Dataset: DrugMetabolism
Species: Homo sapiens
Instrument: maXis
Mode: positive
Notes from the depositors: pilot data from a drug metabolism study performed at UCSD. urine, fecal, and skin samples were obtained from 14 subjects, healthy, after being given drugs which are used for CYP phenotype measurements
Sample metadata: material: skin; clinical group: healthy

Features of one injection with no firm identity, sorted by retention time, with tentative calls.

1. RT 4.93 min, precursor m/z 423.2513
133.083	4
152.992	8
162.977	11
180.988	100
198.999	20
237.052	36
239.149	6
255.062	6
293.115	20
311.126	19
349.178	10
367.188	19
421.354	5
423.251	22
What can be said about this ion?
Peaks explained: 237.052 C8H14O6P+, 198.999 C4H8O7P+, 180.988 C4H6O6P+. [M+H]+ of C20H39O7P, probably dibutyl 2-dibutoxyphosphorylbutanedioate, CCCCOC(=O)CC(C(=O)OCCCC)P(=O)(OCCCC)OCCCC. Confidence 0.76.
Chance of each structure for C20H39O7P [M+H]+: dibutyl 2-dibutoxyphosphorylbutanedioate, CCCCOC(=O)CC(C(=O)OCCCC)P(=O)(OCCCC)OCCCC 0.76; other 0.24

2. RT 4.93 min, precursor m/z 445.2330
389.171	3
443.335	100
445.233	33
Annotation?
The ion is C20H39NaO7P+. This ion alone may not settle the call. Much of the strong signal is not assigned to this ion.

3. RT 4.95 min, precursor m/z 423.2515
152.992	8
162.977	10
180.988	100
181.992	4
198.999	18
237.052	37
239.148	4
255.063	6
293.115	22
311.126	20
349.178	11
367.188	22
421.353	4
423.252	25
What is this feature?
[M+H]+ of C20H39O7P, probably dibutyl 2-dibutoxyphosphorylbutanedioate, CCCCOC(=O)CC(C(=O)OCCCC)P(=O)(OCCCC)OCCCC. Confidence 0.76.
Chance of each structure for C20H39O7P [M+H]+: dibutyl 2-dibutoxyphosphorylbutanedioate, CCCCOC(=O)CC(C(=O)OCCCC)P(=O)(OCCCC)OCCCC 0.76; other 0.24

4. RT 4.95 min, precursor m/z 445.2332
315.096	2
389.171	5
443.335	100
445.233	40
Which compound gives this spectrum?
The ion is C20H39NaO7P+. This ion alone may not settle the call. Much of the strong signal is not assigned to this ion.

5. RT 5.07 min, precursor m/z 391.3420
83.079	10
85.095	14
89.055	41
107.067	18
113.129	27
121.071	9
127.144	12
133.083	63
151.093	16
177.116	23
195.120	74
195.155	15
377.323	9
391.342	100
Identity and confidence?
Tentative composition C22H47O5+. This scan alone may not settle the call. Much of the strong signal is not assigned to this ion.

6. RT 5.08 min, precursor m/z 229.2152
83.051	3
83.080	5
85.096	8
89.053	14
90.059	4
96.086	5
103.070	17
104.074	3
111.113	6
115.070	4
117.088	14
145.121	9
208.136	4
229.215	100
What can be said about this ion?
The ion is C14H29O2+. This scan alone may not settle the call.

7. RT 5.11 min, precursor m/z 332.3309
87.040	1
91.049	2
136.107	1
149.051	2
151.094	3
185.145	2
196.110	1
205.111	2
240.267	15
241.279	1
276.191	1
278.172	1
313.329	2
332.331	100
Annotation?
Likely Benzyl-dimethyl-tetradecylammonium, CCCCCCCCCCCCCC[N+](C)(C)Cc1ccccc1 or a close isomer (C23H42N, [M]+). Likely class: Benzene and substituted derivatives. Confidence 0.74.
Chance of each structure: Benzyl-dimethyl-tetradecylammonium, CCCCCCCCCCCCCC[N+](C)(C)Cc1ccccc1 as [M]+ 0.39; N-benzylhexadecan-1-amine, CCCCCCCCCCCCCCCCNCc1ccccc1 as [M+H]+ 0.06; Piptamine(antibiotic), CCCCCCCCCCCCCCCN(C)Cc1ccccc1 as [M+H]+ 0.04; other 0.51

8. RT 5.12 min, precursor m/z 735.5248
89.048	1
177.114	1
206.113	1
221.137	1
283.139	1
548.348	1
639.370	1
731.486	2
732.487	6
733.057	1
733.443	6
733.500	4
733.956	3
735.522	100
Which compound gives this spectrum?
Tentative composition C37H76NaO12+. This ion alone may not settle the call.

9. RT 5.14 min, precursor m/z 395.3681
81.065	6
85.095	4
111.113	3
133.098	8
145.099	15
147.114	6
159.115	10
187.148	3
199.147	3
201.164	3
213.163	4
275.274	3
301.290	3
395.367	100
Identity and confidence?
Fragment formulas: 301.290 C22H37+, 275.274 C20H35+, 213.163 C16H21+, 201.164 C15H21+, 199.147 C15H19+, 159.115 C12H15+. Tentative composition C29H47+.

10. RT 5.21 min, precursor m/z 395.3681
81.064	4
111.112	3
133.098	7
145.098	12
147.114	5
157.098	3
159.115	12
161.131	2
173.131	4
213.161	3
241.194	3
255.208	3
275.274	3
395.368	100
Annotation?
Main product ions: 255.208 C19H27+, 173.131 C13H17+, 159.115 C12H15+. Tentative composition C29H47+.

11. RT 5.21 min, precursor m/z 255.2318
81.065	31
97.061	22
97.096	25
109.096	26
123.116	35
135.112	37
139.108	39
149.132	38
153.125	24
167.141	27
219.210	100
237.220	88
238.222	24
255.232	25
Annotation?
Assigned ions: 237.220 C16H29O+, 219.210 C16H27+, 123.116 C9H15+. The ion is C16H31O2+. Much of the strong signal is not assigned to this ion.

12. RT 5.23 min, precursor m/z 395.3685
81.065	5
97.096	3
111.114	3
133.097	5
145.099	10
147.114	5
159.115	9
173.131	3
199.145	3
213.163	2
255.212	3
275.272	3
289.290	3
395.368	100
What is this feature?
Assigned ions: 289.290 C21H37+, 199.145 C15H19+, 173.131 C13H17+, 159.115 C12H15+. Tentative composition C29H47+.

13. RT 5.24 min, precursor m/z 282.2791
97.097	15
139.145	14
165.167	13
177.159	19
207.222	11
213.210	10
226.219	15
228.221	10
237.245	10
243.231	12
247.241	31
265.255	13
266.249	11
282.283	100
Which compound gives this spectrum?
Mass differences fit H2O + NH3 to 247.241.

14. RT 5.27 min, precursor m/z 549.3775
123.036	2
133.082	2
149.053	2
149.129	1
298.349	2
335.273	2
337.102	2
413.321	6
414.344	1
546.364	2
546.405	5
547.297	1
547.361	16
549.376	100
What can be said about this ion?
Tentative composition C32H53O7+.

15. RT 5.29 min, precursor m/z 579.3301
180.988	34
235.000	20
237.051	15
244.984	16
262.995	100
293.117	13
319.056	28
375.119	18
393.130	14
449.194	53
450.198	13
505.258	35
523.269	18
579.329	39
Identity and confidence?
Fragment formulas: 505.258 C24H42O9P+, 449.194 C20H34O9P+. Tentative composition C28H52O10P+. Confidence 0.67.

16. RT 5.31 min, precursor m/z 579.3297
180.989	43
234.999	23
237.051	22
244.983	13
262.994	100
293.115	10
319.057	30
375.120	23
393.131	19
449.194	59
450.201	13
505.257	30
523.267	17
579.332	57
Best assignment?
Peaks explained: 505.257 C24H42O9P+, 449.194 C20H34O9P+, 180.989 C4H6O6P+. Tentative composition C28H52O10P+. Confidence 0.67.

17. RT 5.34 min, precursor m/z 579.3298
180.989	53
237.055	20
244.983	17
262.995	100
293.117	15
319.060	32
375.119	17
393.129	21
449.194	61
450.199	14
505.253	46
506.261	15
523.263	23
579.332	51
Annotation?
Fragment formulas: 523.263 C24H44O10P+, 505.253 C24H42O9P+, 449.194 C20H34O9P+, 393.129 C16H26O9P+, 237.055 C15H9O3+, 180.989 C4H6O6P+. Tentative composition C28H52O10P+. Confidence 0.67.

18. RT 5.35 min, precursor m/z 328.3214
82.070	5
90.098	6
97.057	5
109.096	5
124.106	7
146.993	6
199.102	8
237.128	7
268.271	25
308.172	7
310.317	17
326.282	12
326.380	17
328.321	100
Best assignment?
Tentative composition C20H42NO2+.

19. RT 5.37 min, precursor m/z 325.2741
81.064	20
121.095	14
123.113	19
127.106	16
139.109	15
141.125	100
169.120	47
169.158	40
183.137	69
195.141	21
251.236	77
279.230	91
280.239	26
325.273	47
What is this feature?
Ion C20H37O3+, likely [M+H]+ of C20H36O3; structure open. Confidence 0.86.

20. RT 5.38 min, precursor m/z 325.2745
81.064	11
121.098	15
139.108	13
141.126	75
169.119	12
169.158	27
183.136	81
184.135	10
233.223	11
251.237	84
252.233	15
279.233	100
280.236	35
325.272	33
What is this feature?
Peaks explained: 279.233 C18H31O2+, 251.237 C17H31O+. Ion C20H37O3+, likely [M+H]+ of C20H36O3; structure open. Confidence 0.87.

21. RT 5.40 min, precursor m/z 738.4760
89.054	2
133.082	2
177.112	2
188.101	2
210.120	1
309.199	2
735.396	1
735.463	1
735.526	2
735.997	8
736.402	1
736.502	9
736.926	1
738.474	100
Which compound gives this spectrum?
Unknown.

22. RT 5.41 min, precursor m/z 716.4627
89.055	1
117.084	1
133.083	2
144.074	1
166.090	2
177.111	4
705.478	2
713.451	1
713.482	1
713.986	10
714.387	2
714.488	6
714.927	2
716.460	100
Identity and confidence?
Tentative composition C34H70NO12S+. This scan alone may not settle the call.

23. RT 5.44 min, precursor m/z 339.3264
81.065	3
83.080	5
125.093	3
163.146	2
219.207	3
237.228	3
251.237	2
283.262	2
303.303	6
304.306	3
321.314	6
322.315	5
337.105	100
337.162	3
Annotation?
The ion is C22H43O2+. This scan alone may not settle the call. Much of the strong signal is not assigned to this ion.

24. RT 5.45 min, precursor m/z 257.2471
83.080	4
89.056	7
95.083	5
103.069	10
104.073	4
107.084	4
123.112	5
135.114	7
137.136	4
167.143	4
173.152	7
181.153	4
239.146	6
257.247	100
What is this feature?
The ion is C16H33O2+. This scan alone may not settle the call.

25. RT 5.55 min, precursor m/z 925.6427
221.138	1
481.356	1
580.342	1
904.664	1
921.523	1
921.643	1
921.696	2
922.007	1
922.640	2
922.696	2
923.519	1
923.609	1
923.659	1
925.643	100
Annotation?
Tentative composition C46H94NaO16+. This ion alone may not settle the call.

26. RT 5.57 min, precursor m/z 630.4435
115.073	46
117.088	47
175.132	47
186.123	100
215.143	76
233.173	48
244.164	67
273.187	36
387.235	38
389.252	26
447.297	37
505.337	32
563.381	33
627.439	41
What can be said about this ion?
Tentative composition C36H60N3O6+. This spectrum alone may not be enough to confirm it. Confidence 0.52.

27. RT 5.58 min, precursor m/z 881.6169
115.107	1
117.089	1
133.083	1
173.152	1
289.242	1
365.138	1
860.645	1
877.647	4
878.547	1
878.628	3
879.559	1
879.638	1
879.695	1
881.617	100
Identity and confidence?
Tentative composition C44H90NaO15+. This ion alone may not settle the call.

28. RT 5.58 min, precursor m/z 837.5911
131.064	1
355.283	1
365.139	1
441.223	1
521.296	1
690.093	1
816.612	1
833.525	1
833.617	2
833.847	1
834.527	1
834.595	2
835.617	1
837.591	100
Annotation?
Tentative composition C42H86NaO14+. This ion alone may not settle the call.

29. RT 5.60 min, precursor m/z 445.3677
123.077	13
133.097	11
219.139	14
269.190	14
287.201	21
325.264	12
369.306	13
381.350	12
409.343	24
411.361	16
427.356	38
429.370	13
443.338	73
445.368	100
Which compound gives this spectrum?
Fragment formulas: 427.356 C29H47O2+, 409.343 C29H45O+, 287.201 C19H27O2+, 219.139 C14H19O2+. Tentative composition C29H49O3+.
